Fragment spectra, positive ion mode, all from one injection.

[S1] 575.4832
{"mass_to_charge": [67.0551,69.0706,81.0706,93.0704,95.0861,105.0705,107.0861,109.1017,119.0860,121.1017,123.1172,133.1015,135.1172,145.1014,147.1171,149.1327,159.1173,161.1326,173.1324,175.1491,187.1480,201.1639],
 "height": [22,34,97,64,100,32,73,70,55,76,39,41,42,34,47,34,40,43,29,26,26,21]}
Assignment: Low-mass fragments fit 173.1324 C13H17+, 161.1326 C12H17+, 159.1173 C12H15+, 149.1327 C11H17+, 147.1171 C11H15+, 145.1014 C11H13+, 135.1172 C10H15+, 133.1015 C10H13+, 123.1172 C9H15+, 119.0860 C9H11+, 109.1017 C8H13+, 107.0861 C8H11+, 105.0705 C8H9+, 95.0861 C7H11+, 93.0704 C7H9+. Retention time: 488 s.

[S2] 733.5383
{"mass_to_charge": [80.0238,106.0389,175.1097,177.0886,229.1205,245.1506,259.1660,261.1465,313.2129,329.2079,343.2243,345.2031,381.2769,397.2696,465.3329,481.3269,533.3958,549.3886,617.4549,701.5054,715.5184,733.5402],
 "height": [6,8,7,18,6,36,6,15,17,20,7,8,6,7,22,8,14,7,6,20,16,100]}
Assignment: Not annotated. Retention time: 487 s.

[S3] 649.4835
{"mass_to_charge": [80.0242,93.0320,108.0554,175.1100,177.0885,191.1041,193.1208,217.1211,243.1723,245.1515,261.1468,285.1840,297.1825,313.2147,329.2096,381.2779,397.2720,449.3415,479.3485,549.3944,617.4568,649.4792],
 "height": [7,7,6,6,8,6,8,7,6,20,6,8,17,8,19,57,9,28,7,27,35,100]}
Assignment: Low-mass fragments fit 108.0554 C5H6N3+, 80.0242 C3H2N3+. Retention time: 485 s.

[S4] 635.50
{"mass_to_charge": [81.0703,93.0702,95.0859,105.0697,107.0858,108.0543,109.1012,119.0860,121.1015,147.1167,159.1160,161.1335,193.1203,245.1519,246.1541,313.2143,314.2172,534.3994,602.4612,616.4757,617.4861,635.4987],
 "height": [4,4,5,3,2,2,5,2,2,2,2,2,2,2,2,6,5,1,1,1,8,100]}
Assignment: Low-mass fragments fit 147.1167 C11H15+, 119.0860 C9H11+, 109.1012 C8H13+, 107.0858 C8H11+, 105.0697 C8H9+, 95.0859 C7H11+, 93.0702 C7H9+, 81.0703 C6H9+. Retention time: 493 s.

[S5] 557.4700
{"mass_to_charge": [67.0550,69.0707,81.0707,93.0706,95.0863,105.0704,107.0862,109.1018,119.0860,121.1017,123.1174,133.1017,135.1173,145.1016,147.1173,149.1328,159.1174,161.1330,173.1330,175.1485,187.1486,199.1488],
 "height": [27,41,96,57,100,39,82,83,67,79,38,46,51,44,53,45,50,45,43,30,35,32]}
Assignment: Low-mass fragments fit 173.1330 C13H17+, 161.1330 C12H17+, 159.1174 C12H15+, 149.1328 C11H17+, 147.1173 C11H15+, 145.1016 C11H13+, 135.1173 C10H15+, 133.1017 C10H13+, 123.1174 C9H15+, 119.0860 C9H11+, 109.1018 C8H13+, 107.0862 C8H11+, 105.0704 C8H9+. Retention time: 492 s.

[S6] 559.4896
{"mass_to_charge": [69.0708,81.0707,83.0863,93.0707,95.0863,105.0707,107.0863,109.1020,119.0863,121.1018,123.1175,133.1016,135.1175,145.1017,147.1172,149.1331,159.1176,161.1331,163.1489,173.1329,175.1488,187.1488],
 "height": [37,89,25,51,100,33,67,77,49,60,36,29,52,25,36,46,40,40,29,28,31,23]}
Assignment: Low-mass fragments fit 173.1329 C13H17+, 163.1489 C12H19+, 161.1331 C12H17+, 159.1176 C12H15+, 149.1331 C11H17+, 147.1172 C11H15+, 145.1017 C11H13+, 135.1175 C10H15+, 133.1016 C10H13+, 123.1175 C9H15+. Retention time: 490 s.

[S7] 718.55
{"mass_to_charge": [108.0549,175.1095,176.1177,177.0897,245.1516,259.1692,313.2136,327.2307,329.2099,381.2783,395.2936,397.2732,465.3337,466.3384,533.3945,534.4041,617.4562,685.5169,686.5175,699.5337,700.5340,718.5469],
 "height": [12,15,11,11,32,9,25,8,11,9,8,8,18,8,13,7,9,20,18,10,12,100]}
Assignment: Not annotated. Retention time: 488 s.

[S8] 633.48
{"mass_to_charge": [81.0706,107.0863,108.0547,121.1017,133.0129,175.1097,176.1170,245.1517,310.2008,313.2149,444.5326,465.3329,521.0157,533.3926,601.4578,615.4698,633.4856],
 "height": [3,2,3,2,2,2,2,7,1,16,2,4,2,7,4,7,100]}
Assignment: No annotation. Retention time: 493 s.

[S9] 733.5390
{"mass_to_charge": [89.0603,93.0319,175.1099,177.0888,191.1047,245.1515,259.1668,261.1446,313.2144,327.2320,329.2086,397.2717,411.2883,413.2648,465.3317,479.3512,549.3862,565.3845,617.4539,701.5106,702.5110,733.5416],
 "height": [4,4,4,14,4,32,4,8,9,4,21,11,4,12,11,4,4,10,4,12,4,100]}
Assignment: Low-mass fragments fit 89.0603 C4H9O2+. Retention time: 494 s.

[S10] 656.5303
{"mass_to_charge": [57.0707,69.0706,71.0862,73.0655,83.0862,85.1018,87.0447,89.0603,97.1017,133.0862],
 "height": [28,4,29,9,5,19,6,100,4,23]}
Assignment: Low-mass fragments fit 133.0862 C6H13O3+, 89.0603 C4H9O2+, 87.0447 C4H7O2+, 85.1018 C6H13+. Possible markers: 133.0862 (polyethylene glycol unit), 89.0603 (polyethylene glycol unit). Retention time: 488 s.

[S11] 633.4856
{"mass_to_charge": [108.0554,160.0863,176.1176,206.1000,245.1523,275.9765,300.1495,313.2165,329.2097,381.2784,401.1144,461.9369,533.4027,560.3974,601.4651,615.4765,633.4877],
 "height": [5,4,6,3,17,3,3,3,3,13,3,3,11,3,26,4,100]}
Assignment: Low-mass fragments fit 108.0554 C5H6N3+. Retention time: 490 s.

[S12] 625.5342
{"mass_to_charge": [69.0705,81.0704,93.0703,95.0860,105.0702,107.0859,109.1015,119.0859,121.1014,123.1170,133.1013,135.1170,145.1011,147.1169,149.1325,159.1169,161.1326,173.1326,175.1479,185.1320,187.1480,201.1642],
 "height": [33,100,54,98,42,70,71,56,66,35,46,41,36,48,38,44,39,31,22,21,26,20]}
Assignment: Low-mass fragments fit 173.1326 C13H17+, 161.1326 C12H17+, 159.1169 C12H15+, 149.1325 C11H17+, 147.1169 C11H15+, 145.1011 C11H13+, 135.1170 C10H15+, 133.1013 C10H13+, 123.1170 C9H15+, 119.0859 C9H11+, 109.1015 C8H13+, 107.0859 C8H11+, 105.0702 C8H9+, 95.0860 C7H11+, 93.0703 C7H9+, 81.0704 C6H9+, 69.0705 C5H9+. Retention time: 491 s.

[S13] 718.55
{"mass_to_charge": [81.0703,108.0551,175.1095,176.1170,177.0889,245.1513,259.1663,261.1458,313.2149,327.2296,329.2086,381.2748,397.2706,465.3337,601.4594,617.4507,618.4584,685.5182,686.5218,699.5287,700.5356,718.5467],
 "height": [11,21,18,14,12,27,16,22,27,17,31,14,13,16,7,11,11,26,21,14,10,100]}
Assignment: Low-mass fragments fit 81.0703 C6H9+. Retention time: 492 s.

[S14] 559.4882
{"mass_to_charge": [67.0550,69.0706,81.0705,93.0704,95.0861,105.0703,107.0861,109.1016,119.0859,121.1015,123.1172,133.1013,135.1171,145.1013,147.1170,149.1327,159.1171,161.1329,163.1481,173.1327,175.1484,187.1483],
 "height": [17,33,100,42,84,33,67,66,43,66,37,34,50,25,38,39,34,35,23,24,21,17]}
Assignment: Low-mass fragments fit 173.1327 C13H17+, 163.1481 C12H19+, 161.1329 C12H17+, 159.1171 C12H15+, 149.1327 C11H17+, 147.1170 C11H15+, 145.1013 C11H13+, 135.1171 C10H15+, 133.1013 C10H13+, 123.1172 C9H15+, 119.0859 C9H11+, 109.1016 C8H13+, 107.0861 C8H11+, 105.0703 C8H9+, 95.0861 C7H11+, 93.0704 C7H9+, 81.0705 C6H9+. Retention time: 494 s.

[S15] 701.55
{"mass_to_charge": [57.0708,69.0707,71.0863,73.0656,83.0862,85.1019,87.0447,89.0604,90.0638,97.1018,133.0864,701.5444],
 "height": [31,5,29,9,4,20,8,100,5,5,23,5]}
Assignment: Low-mass fragments fit 133.0864 C6H13O3+, 87.0447 C4H7O2+. Possible markers: 133.0864 (polyethylene glycol unit). Retention time: 487 s.

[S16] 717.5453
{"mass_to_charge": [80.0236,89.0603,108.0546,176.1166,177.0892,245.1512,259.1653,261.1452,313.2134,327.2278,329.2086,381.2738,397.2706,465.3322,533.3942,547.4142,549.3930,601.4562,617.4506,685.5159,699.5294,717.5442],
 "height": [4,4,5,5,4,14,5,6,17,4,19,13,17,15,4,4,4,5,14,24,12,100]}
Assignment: Low-mass fragments fit 89.0603 C4H9O2+. Possible markers: 89.0603 (polyethylene glycol unit). Retention time: 492 s.

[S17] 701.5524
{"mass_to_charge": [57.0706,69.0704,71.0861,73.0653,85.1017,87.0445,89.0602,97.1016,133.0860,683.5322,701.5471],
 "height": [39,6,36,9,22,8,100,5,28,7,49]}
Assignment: Low-mass fragments fit 133.0860 C6H13O3+, 97.1016 C7H13+, 89.0602 C4H9O2+, 87.0445 C4H7O2+, 85.1017 C6H13+, 73.0653 C4H9O+, 71.0861 C5H11+, 69.0704 C5H9+. Possible markers: 133.0860 (polyethylene glycol unit), 89.0602 (polyethylene glycol unit). Retention time: 491 s.

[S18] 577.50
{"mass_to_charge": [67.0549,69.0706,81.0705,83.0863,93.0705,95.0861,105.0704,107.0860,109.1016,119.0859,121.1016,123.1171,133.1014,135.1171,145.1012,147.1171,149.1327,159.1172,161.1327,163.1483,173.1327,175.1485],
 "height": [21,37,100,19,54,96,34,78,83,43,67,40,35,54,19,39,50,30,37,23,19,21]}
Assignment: Low-mass fragments fit 173.1327 C13H17+, 163.1483 C12H19+, 161.1327 C12H17+, 159.1172 C12H15+, 149.1327 C11H17+, 147.1171 C11H15+, 145.1012 C11H13+, 135.1171 C10H15+, 133.1014 C10H13+, 123.1171 C9H15+, 119.0859 C9H11+, 109.1016 C8H13+, 107.0860 C8H11+, 105.0704 C8H9+, 95.0861 C7H11+, 93.0705 C7H9+. Retention time: 493 s.

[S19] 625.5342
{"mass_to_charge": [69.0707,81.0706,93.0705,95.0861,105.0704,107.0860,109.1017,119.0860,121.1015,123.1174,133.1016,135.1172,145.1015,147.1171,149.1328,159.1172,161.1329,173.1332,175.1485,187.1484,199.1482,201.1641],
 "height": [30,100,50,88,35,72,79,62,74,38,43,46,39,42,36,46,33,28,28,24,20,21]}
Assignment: Low-mass fragments fit 173.1332 C13H17+, 161.1329 C12H17+, 159.1172 C12H15+, 149.1328 C11H17+, 147.1171 C11H15+, 145.1015 C11H13+, 135.1172 C10H15+, 133.1016 C10H13+, 123.1174 C9H15+, 119.0860 C9H11+, 109.1017 C8H13+, 107.0860 C8H11+, 105.0704 C8H9+, 95.0861 C7H11+, 93.0705 C7H9+. Retention time: 485 s.

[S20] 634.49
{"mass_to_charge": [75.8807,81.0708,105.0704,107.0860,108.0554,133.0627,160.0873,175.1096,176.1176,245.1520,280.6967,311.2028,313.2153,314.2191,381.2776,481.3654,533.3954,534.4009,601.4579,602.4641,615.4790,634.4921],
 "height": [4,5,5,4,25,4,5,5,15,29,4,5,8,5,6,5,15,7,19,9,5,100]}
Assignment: Low-mass fragments fit 160.0873 C9H10N3+, 108.0554 C5H6N3+, 107.0860 C8H11+, 105.0704 C8H9+. Retention time: 490 s.

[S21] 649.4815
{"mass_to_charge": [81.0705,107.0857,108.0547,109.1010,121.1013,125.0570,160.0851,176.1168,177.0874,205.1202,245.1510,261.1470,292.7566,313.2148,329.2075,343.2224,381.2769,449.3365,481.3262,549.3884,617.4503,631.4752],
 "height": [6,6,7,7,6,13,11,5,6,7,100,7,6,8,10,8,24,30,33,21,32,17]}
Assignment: Low-mass fragments fit 109.1010 C8H13+, 107.0857 C8H11+, 81.0705 C6H9+. Retention time: 493 s.

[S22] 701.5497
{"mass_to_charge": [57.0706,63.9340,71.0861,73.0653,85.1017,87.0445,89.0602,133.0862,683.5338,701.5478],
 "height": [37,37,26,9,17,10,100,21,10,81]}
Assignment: Low-mass fragments fit 133.0862 C6H13O3+, 89.0602 C4H9O2+, 87.0445 C4H7O2+, 85.1017 C6H13+, 73.0653 C4H9O+, 71.0861 C5H11+. Possible markers: 133.0862 (polyethylene glycol unit), 89.0602 (polyethylene glycol unit). Retention time: 494 s.

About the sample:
Species: Euphorbiaceae
Acquired on: Q-Exactive Plus
Preparation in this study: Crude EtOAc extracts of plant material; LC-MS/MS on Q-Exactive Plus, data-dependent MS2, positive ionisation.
Material: plant crude extract
Setting: New Caledonia
Extract: ethyl acetate
Method: Q-Exactive Plus, ddMS2, positive mode
Project: New Caledonian Euphorbiaceae part2
MassIVE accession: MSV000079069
